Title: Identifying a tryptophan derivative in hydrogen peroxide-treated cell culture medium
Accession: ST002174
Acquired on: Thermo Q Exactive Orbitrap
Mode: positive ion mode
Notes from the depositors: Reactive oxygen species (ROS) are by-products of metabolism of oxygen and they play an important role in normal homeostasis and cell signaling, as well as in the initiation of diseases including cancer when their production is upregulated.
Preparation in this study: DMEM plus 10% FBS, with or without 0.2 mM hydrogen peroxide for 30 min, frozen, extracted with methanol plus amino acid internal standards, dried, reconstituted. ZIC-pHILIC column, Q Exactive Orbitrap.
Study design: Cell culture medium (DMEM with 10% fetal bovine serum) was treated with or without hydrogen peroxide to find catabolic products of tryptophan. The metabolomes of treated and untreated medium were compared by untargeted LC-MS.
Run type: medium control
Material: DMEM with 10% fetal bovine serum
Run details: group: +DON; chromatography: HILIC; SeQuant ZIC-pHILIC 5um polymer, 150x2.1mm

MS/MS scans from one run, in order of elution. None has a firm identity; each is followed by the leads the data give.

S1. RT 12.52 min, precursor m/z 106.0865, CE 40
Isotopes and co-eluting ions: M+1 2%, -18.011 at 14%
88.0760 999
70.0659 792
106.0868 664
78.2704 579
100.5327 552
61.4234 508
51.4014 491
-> Diethanolamine, OCCNCCO; C4H11NO2, [M+H]+. No standard was run.

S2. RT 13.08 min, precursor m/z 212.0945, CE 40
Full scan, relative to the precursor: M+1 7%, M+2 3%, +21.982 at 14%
212.0948 999 C7H18NO4S+ precursor
58.0658 57 C3H8N+
123.0111 46 C3H7O3S+ (loss of C4H11NO)
186.9356 38
72.0813 35 C4H10N+
81.1176 31
138.1009 29
138.0632 27
-> Best ion formula, uncertain: C7H18NO4S+. Class: Organic sulfonic acids and derivatives.
Possible structures for C7H17NO4S [M+H]+ (probability): 0.28 C[N+](C)(CCO)CCCS(=O)(=O)[O-]; 0.72 none of these

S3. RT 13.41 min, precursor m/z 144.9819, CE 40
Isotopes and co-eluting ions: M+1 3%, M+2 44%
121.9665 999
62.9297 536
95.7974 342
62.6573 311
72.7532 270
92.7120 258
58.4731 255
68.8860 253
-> Likely inorganic or metal-containing ion. A better scan would help confirm this.

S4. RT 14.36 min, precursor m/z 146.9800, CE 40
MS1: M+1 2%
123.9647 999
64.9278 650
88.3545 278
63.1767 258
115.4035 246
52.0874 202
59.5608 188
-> Likely inorganic or metal-containing ion.

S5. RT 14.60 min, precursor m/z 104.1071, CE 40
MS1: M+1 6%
60.0815 999 C3H10N+ (loss of C2H4O)
61.0847 540
-> [M]+ of C5H14NO; probably Choline, C[N+](C)(C)CCO or a near isomer. Class: Organonitrogen compounds.
Possible structures for C5H14NO [M]+ (probability): 0.46 Choline, C[N+](C)(C)CCO; 0.54 none of these

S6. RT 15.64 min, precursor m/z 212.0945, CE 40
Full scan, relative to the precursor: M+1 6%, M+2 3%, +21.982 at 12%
212.0948 999 C7H18NO4S+ precursor
58.0658 48 C3H8N+
72.0812 46 C4H10N+
150.8679 33
58.0329 30
-> Likely formula C7H17NO4S ([M+H]+, ion C7H18NO4S+).
Possible structures for C7H17NO4S [M+H]+ (probability): 0.43 C[N+](C)(CCO)CCCS(=O)(=O)[O-]; 0.57 none of these

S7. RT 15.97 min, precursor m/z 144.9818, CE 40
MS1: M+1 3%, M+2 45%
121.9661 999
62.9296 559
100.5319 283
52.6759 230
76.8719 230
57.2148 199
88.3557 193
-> Likely inorganic or metal-containing ion. A better scan would help confirm this.

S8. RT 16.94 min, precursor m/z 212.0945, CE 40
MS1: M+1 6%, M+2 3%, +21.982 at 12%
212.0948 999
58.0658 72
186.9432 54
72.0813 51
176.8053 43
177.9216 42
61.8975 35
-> [M+H]+ of C7H17NO4S; best candidate, uncertain: C[N+](C)(CCO)CCCS(=O)(=O)[O-].

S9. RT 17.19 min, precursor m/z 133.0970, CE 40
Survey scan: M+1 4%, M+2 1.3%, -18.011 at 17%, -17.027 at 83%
70.0657 999 C4H8N+ (loss of CH5NO2)
116.0710 259 C5H10NO2+ (loss of NH3)
74.4869 95
88.3565 89
98.6945 81
110.7919 79
84.0920 76
-> Likely formula C5H12N2O2 ([M+H]+, ion C5H13N2O2+).
Possible structures for C5H12N2O2 [M+H]+ (probability): 0.27 Ornithine, NCCCC(N)C(=O)O; 0.73 none of these

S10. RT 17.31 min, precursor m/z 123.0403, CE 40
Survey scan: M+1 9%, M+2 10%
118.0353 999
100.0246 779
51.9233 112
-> Reads as magnesium adduct ion (MgC4H7N2O+). A better scan would help confirm this.

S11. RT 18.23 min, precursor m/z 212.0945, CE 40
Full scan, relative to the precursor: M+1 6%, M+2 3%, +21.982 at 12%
212.0946 999 C7H18NO4S+ precursor
58.0661 87 C3H8N+
157.0774 43
115.9705 34
-> Likely formula C7H17NO4S ([M+H]+, ion C7H18NO4S+). A better scan would help confirm this.
Possible structures for C7H17NO4S [M+H]+ (probability): 0.37 C[N+](C)(CCO)CCCS(=O)(=O)[O-]; 0.63 none of these

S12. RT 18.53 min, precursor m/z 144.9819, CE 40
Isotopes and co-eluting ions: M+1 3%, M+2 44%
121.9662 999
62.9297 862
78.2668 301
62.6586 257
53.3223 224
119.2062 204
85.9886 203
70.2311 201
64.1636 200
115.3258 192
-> Likely inorganic or metal-containing ion. A better scan would help confirm this.

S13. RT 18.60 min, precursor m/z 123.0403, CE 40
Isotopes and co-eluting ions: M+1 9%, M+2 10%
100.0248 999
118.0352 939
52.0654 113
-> Reads as magnesium adduct ion (MgC4H7N2O+). A better scan would help confirm this.

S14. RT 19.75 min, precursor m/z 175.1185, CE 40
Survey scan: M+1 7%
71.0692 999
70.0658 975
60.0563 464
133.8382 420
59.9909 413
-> Best ion formula, uncertain: C6H15N4O2+. Some main peaks are unassigned, so the spectrum may be mixed.

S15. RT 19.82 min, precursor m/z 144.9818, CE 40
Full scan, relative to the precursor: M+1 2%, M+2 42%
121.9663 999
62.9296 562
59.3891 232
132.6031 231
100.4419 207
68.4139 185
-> Likely inorganic or metal-containing ion.

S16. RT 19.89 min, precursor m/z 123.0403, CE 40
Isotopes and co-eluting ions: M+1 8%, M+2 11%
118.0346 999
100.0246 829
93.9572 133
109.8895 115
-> Reads as magnesium adduct ion (MgC4H7N2O+). A better scan would help confirm this.
